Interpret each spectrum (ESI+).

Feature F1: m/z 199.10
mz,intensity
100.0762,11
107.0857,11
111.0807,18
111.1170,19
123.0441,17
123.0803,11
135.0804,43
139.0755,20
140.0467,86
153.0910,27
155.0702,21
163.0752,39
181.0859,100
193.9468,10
Fragments with one fitting formula: 111.1170 C8H15+, 107.0857 C8H11+. Observed at 62 s.

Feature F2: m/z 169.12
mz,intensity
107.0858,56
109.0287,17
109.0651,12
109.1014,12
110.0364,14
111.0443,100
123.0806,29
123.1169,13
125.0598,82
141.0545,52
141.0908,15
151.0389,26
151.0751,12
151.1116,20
Fragments with one fitting formula: 123.0806 C8H11O+, 109.0651 C7H9O+. Observed at 62 s.

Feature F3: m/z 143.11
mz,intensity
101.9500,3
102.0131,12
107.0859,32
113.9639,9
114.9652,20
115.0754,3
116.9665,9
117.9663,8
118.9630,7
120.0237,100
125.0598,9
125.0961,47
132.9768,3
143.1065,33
No confident match or formula. Observed at 62 s.

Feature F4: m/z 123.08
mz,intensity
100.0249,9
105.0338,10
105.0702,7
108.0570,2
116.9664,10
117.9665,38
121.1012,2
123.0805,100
Fragments with one fitting formula: 105.0702 C8H9+. Observed at 63 s.

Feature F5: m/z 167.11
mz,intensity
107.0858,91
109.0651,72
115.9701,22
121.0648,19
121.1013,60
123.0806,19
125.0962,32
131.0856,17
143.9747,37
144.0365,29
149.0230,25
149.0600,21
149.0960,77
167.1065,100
Not annotated. Observed at 63 s.

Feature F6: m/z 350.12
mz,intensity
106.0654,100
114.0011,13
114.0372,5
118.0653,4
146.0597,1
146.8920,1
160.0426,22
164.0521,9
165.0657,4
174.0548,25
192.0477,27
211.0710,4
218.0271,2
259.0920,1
Fragments with one fitting formula: 106.0654 C7H8N+. Observed at 63 s.

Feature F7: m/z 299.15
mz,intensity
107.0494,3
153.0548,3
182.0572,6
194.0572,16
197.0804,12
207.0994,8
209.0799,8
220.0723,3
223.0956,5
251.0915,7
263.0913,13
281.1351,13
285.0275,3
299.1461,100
Fragments with one fitting formula: 153.0548 C8H9O3+, 107.0494 C7H7O+. Observed at 63 s.

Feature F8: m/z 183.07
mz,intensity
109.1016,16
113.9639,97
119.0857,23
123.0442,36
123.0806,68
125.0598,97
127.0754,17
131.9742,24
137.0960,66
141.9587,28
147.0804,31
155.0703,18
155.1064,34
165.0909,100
Fragments with one fitting formula: 137.0960 C9H13O+, 123.0806 C8H11O+, 119.0857 C9H11+, 109.1016 C8H13+. Observed at 64 s.

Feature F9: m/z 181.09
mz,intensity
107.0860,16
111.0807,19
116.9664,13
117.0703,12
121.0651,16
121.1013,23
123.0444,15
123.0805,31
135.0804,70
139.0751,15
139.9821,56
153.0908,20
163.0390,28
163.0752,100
Not annotated. Observed at 65 s.

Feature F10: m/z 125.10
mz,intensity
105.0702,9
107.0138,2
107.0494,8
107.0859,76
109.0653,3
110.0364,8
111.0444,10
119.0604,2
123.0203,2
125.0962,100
No annotation. Observed at 66 s.

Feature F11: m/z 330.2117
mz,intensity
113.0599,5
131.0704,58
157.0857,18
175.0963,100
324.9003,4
Fragments with one fitting formula: 131.0704 C6H11O3+, 113.0599 C6H9O2+. Observed at 67 s.

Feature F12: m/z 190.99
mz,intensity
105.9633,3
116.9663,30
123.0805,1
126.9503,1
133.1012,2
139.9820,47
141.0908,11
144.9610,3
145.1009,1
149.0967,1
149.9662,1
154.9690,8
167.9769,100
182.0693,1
Likely inorganic or metal-containing ion. (p = 0.80). Observed at 69 s.

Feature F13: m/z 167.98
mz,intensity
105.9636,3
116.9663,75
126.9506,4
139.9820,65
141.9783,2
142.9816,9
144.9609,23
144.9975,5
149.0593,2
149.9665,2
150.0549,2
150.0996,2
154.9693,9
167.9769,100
Likely inorganic or metal-containing ion. (p = 0.80). Observed at 71 s.

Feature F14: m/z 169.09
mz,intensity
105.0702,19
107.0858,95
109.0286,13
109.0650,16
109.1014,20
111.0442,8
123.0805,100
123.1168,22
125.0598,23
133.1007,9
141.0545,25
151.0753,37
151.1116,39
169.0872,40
Fragments with one fitting formula: 123.1168 C9H15+. Observed at 72 s.

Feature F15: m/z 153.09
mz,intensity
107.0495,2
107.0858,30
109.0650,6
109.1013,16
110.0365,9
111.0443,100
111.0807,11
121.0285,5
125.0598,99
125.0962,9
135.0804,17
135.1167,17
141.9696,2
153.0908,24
Fragments with one fitting formula: 135.0804 C9H11O+, 125.0962 C8H13O+, 125.0598 C7H9O2+, 111.0807 C7H11O+, 111.0443 C6H7O2+, 109.1013 C8H13+, 109.0650 C7H9O+, 107.0858 C8H11+. Observed at 74 s.

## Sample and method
The study covers: Homo sapiens, Felis catus
Instrument: qExactive
This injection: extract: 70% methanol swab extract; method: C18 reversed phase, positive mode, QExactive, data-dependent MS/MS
Dataset: Fermentation Festival Samples GNPS
Tags: Fermentation
